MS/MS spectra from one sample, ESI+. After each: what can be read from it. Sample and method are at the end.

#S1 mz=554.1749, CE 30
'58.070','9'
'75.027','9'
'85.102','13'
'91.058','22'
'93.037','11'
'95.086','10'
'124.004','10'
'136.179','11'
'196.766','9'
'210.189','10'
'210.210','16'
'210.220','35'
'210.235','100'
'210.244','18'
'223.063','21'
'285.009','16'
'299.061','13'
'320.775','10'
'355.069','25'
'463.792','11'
Low-mass fragments fit 95.086 C7H11+, 85.102 C6H13+. No formula scored well. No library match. Eluted at 24.1 min.

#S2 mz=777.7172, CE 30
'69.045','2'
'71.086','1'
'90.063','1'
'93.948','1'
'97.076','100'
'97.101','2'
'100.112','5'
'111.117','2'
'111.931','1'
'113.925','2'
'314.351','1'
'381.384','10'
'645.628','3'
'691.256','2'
Low-mass fragments fit 100.112 C6H14N+, 97.076 C5H9N2+. No formula scored well. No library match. Eluted at 24.1 min.

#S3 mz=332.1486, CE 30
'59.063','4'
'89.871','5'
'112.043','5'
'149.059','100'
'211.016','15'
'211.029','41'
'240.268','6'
Ion formula probably C18H22NO5+. (p = 0.60). Eluted at 24.1 min.
Assigned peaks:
149.059 = C9H9O2+

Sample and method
Instrument: Thermo Q Exactive HF-X Orbitrap
This injection: method: reversed phase C30, polarity switching; run type: pooled QC; chromatography: Reversed phase; Thermo Accucore C30 (150 x 2.1 mm, 2.6 µm); sec fraction: QC Pool; sample source: Plasma VLDL Fraction; material: Blood (plasma)
Project: Lipidomics characterization from plasma VLDL fractions isolated from human PNPLA3 wild type and human PNPLA3(I148M) knock in mice.
